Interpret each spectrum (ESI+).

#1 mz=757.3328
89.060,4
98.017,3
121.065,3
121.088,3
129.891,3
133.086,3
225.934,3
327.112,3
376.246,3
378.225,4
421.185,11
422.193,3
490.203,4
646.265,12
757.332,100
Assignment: By mass alone: 133.086 C6H13O3+, 121.065 C8H9O+. Possible markers: 133.086 (polyethylene glycol unit). Candidate ion formulas, none certain: C42H49N2O11+, score 0.11. Eluted at 9.5 min.

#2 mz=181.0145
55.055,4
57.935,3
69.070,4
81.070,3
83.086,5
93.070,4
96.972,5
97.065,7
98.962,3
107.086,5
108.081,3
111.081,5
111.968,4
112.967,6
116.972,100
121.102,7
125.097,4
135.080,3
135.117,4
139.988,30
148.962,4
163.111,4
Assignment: Likely inorganic or metal-containing ion. Eluted at 9.6 min.

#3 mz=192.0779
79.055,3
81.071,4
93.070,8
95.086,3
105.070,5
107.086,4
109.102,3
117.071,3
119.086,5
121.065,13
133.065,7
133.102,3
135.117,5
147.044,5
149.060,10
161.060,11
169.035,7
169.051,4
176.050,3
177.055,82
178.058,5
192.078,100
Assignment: By mass alone: 121.065 C8H9O+, 119.086 C9H11+, 93.070 C7H9+. Eluted at 9.7 min.

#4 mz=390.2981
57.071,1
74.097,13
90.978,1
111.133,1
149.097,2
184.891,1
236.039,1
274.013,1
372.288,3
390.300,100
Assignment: Ion formula probably C24H40NO3+. Eluted at 9.7 min.
Fragment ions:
  m/z 390.300 C24H40NO3+ (precursor)
  m/z 149.097 C10H13O+
  m/z 74.097 C4H12N+
  m/z 57.071 C4H9+

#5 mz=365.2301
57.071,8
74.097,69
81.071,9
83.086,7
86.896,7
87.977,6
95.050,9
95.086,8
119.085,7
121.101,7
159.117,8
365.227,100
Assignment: By mass alone: 159.117 C12H15+, 121.101 C9H13+, 95.086 C7H11+, 83.086 C6H11+, 74.097 C4H12N+. Eluted at 9.7 min.

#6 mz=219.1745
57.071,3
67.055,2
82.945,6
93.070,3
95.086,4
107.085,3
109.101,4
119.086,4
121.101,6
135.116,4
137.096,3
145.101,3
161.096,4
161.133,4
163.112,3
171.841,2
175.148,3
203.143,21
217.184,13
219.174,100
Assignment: Likely formula C15H22O ([M+H]+, ion C15H23O+). Eluted at 9.9 min.
Fragment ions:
  m/z 219.174 C15H23O+ (precursor)
  m/z 203.143 C14H19O+
  m/z 175.148 C13H19+
  m/z 163.112 C11H15O+
  m/z 161.133 C12H17+
  m/z 161.096 C11H13O+
  m/z 145.101 C11H13+
  m/z 137.096 C9H13O+
  m/z 135.116 C10H15+
  m/z 121.101 C9H13+
  m/z 119.086 C9H11+
  m/z 109.101 C8H13+
  m/z 107.085 C8H11+
  m/z 95.086 C7H11+
  m/z 93.070 C7H9+
  m/z 67.055 C5H7+
  m/z 57.071 C4H9+

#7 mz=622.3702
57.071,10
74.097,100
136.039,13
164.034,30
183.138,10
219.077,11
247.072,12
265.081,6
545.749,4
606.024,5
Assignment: By mass alone: 164.034 C8H6NO3+, 136.039 C7H6NO2+. Eluted at 10.0 min.

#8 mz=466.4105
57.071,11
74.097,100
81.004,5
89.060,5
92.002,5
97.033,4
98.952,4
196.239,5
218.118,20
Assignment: Ion formula probably C25H56NO6+. Eluted at 10.3 min.
Fragment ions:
  m/z 57.071 C4H9+

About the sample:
Instrument: Q Exactive HF
Preparation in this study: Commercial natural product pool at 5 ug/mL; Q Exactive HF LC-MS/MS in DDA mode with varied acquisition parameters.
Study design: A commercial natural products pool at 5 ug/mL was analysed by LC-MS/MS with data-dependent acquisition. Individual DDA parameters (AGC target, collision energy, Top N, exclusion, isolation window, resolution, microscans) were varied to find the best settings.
Method: DDA, isolation window setting 2
Dose: 5 ug/mL
Material: commercial natural products pool
Dataset: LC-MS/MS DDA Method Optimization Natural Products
